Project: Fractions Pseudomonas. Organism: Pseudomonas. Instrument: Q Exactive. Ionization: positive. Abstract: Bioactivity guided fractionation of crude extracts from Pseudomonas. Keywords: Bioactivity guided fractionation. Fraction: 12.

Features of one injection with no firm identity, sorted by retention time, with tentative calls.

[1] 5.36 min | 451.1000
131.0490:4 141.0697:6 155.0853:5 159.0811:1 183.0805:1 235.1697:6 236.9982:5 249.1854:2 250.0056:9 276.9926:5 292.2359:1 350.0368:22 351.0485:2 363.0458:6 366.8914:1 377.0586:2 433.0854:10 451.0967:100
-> Candidate ion formulas, none certain: C19H19N2O11+ 0.29. Low-mass fragments fit 155.0853 C12H11+, 141.0697 C11H9+.

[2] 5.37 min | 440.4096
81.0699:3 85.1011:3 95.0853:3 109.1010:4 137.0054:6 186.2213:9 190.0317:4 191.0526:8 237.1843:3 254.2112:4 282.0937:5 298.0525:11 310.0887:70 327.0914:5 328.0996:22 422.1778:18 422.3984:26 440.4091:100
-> Ion formula probably C27H54NO3+.

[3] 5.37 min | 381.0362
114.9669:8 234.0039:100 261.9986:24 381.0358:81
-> Ion formula probably C19H13N2O3S2+.
Peaks:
  m/z 381.0358 C19H13N2O3S2+ precursor
  m/z 261.9986 C12H8NO2S2+
  m/z 234.0039 C11H8NOS2+
  m/z 114.9669 C4H3S2+

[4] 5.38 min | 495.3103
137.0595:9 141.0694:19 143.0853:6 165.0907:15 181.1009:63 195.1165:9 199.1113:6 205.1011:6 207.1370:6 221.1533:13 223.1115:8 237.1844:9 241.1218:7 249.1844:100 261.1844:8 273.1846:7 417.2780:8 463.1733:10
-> Ion formula probably C31H43O5+. This scan alone may not settle the call.
Peaks:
  m/z 417.2780 C29H37O2+ (C2H6O3 lost)
  m/z 273.1846 C18H25O2+
  m/z 261.1844 C17H25O2+
  m/z 249.1844 C16H25O2+
  m/z 241.1218 C16H17O2+
  m/z 237.1844 C15H25O2+
  m/z 223.1115 C16H15O+
  m/z 221.1533 C14H21O2+
  m/z 207.1370 C13H19O2+
  m/z 205.1011 C16H13+
  m/z 199.1113 C14H15O+
  m/z 195.1165 C15H15+
  m/z 181.1009 C14H13+
  m/z 165.0907 C10H13O2+
  m/z 143.0853 C11H11+
  m/z 141.0694 C11H9+
  m/z 137.0595 C8H9O2+

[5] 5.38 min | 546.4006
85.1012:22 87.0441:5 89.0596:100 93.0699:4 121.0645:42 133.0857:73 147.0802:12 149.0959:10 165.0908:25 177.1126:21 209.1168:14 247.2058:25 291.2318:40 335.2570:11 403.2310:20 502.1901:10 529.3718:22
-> Tentatively CCCCCCCCCc1ccc(OCCOCCOCCOCCOCCOCCOCCO)cc1 or a related isomer (C29H52O8, [M+NH4]+). Class: Benzene and substituted derivatives.
Chance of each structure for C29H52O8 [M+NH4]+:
  14% CCCCCCCCCc1ccc(OCCOCCOCCOCCOCCOCCOCCO)cc1
  14% CCCCCCC(C)(C)c1ccc(OCCOCCOCCOCCOCCOCCOCCO)cc1
  72% not listed
Peaks:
  m/z 529.3718 C29H53O8+ (NH3 lost)
  m/z 403.2310 C20H35O8+
  m/z 291.2318 C19H31O2+
  m/z 247.2058 C17H27O+
  m/z 209.1168 C12H17O3+
  m/z 165.0908 C10H13O2+
  m/z 149.0959 C10H13O+
  m/z 147.0802 C10H11O+
  m/z 121.0645 C8H9O+
  m/z 93.0699 C7H9+
  m/z 87.0441 C4H7O2+
  m/z 85.1012 C6H13+

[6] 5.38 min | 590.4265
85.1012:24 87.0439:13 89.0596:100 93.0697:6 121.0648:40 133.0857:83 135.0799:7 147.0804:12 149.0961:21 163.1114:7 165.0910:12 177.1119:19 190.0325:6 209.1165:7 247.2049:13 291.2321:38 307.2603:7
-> Tentatively CCCCCCCCCc1ccc(OCCOCCOCCOCCOCCOCCOCCOCCO)cc1 or a related isomer (C31H56O9, [M+NH4]+). Class: Phenol ethers.
Chance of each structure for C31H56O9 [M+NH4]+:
  16% CCCCCCCCCc1ccc(OCCOCCOCCOCCOCCOCCOCCOCCO)cc1
  16% CCCCCCC(C)(C)c1ccc(OCCOCCOCCOCCOCCOCCOCCOCCO)cc1
  68% not listed
Peaks:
  m/z 291.2321 C19H31O2+
  m/z 247.2049 C17H27O+
  m/z 209.1165 C12H17O3+
  m/z 165.0910 C10H13O2+
  m/z 163.1114 C11H15O+
  m/z 149.0961 C10H13O+
  m/z 147.0804 C10H11O+
  m/z 135.0799 C9H11O+
  m/z 121.0648 C8H9O+
  m/z 93.0697 C7H9+
  m/z 87.0439 C4H7O2+
  m/z 85.1012 C6H13+

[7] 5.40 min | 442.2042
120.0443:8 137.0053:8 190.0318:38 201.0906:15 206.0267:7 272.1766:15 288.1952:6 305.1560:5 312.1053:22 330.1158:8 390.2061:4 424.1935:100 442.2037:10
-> Ion formula probably C25H32NO4S+. This ion alone may not settle the call.
Peaks:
  m/z 442.2037 C25H32NO4S+ precursor
  m/z 424.1935 C25H30NO3S+ (H2O lost)
  m/z 390.2061 C25H28NO3+ (H4OS lost)
  m/z 330.1158 C18H20NO3S+
  m/z 312.1053 C18H18NO2S+
  m/z 305.1560 C18H25O2S+
  m/z 288.1952 C18H26NO2+
  m/z 272.1766 C18H24O2+•
  m/z 206.0267 C10H8NO2S+
  m/z 201.0906 C13H13O2+
  m/z 190.0318 C10H8NOS+
  m/z 137.0053 C7H5OS+
  m/z 120.0443 C7H6NO+

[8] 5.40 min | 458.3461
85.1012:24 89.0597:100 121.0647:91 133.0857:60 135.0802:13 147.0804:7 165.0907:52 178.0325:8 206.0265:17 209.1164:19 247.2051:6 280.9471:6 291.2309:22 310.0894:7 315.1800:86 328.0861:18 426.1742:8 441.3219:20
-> Tentatively CCCCCCCCCc1ccc(OCCOCCOCCOCCOCCO)cc1 or a related isomer (C25H44O6, [M+NH4]+). Class: Benzene and substituted derivatives.
Chance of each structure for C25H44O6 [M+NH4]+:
  28% CCCCCCC(C)(C)c1ccc(OCCOCCOCCOCCOCCO)cc1
  14% CCCCCCCCCc1ccc(OCCOCCOCCOCCOCCO)cc1
  58% not listed
Peaks:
  m/z 441.3219 C25H45O6+ (NH3 lost)
  m/z 315.1800 C16H27O6+
  m/z 247.2051 C17H27O+
  m/z 209.1164 C12H17O3+
  m/z 165.0907 C10H13O2+
  m/z 147.0804 C10H11O+
  m/z 135.0802 C9H11O+
  m/z 121.0647 C8H9O+
  m/z 85.1012 C6H13+

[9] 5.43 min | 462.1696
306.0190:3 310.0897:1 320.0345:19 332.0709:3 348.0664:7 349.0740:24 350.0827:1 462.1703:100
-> Candidate ion formulas, none certain: C30H24NO4+ 0.60; C22H28N3O6S+ 0.36. Top candidate: [M+H]+ of C30H23NO4.

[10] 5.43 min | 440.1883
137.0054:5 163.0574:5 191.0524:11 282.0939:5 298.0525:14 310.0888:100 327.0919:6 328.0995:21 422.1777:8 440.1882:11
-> Ion formula probably C25H30NO4S+.
Peaks:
  m/z 440.1882 C25H30NO4S+ precursor
  m/z 422.1777 C25H28NO3S+ (H2O lost)
  m/z 328.0995 C18H18NO3S+
  m/z 310.0888 C18H16NO2S+
  m/z 298.0525 C16H12NO3S+
  m/z 282.0939 C17H16NOS+
  m/z 191.0524 C11H11OS+
  m/z 163.0574 C10H11S+
  m/z 137.0054 C7H5OS+

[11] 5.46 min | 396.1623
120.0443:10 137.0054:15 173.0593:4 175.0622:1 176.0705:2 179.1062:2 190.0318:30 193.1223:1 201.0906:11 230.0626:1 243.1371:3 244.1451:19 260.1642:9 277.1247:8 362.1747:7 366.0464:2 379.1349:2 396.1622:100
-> Ion formula probably C23H26NO3S+.
Peaks:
  m/z 396.1622 C23H26NO3S+ precursor
  m/z 379.1349 C23H23O3S+ (NH3 lost)
  m/z 362.1747 C23H24NO3+ (H2S lost)
  m/z 277.1247 C16H21O2S+
  m/z 260.1642 C16H22NO2+
  m/z 244.1451 C16H20O2+•
  m/z 243.1371 C16H19O2+
  m/z 230.0626 C13H12NOS+
  m/z 201.0906 C13H13O2+
  m/z 193.1223 C12H17O2+
  m/z 190.0318 C10H8NOS+
  m/z 179.1062 C11H15O2+
  m/z 176.0705 C10H10NO2+
  m/z 173.0593 C11H9O2+
  m/z 137.0054 C7H5OS+
  m/z 120.0443 C7H6NO+

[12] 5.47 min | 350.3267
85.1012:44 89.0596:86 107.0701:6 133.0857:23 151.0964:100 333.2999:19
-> Tentatively 2-[2-(2-tridecoxyethoxy)ethoxy]ethanol, CCCCCCCCCCCCCOCCOCCOCCO or a related isomer (C19H40O4, [M+NH4]+). Class: Organooxygen compounds.
Chance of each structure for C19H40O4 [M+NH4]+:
  57% 2-[2-(2-tridecoxyethoxy)ethoxy]ethanol, CCCCCCCCCCCCCOCCOCCOCCO
  43% not listed
Peaks:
  m/z 333.2999 C19H41O4+ (NH3 lost)
  m/z 151.0964 C6H15O4+
  m/z 107.0701 C4H11O3+
  m/z 85.1012 C6H13+

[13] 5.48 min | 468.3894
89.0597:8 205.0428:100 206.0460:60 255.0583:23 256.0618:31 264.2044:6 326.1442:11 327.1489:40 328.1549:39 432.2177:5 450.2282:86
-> Ion formula probably C24H54NO7+. This scan alone may not settle the call. Much of the strong signal is not assigned to this ion.

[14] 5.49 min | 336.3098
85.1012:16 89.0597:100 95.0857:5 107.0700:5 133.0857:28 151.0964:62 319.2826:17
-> [M+NH4]+ of C18H38O4; probably Triethylene Glycol Monododecyl Ether, CCCCCCCCCCCCOCCOCCOCCO or a near isomer. Class: Organooxygen compounds.
Chance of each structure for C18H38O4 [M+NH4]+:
  72% Triethylene Glycol Monododecyl Ether, CCCCCCCCCCCCOCCOCCOCCO
  6% 2-[2-[2-(10-methylundecoxy)ethoxy]ethoxy]ethanol, CC(C)CCCCCCCCCOCCOCCOCCO
  5% 2-[2-[2-(3-methylundecoxy)ethoxy]ethoxy]ethanol, CCCCCCCCC(C)CCOCCOCCOCCO
  4% 2-[2-[2-(9-methylundecoxy)ethoxy]ethoxy]ethanol, CCC(C)CCCCCCCCOCCOCCOCCO
  3% 2-[2-[2-(5-methylundecoxy)ethoxy]ethoxy]ethanol, CCCCCCC(C)CCCCOCCOCCOCCO
  10% not listed
Peaks:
  m/z 319.2826 C18H39O4+ (NH3 lost)
  m/z 151.0964 C6H15O4+
  m/z 107.0700 C4H11O3+
  m/z 95.0857 C7H11+
  m/z 85.1012 C6H13+

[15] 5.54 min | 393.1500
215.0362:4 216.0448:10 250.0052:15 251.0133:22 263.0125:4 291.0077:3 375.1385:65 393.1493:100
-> Ion formula probably C24H25O3S+. This ion alone may not settle the call.
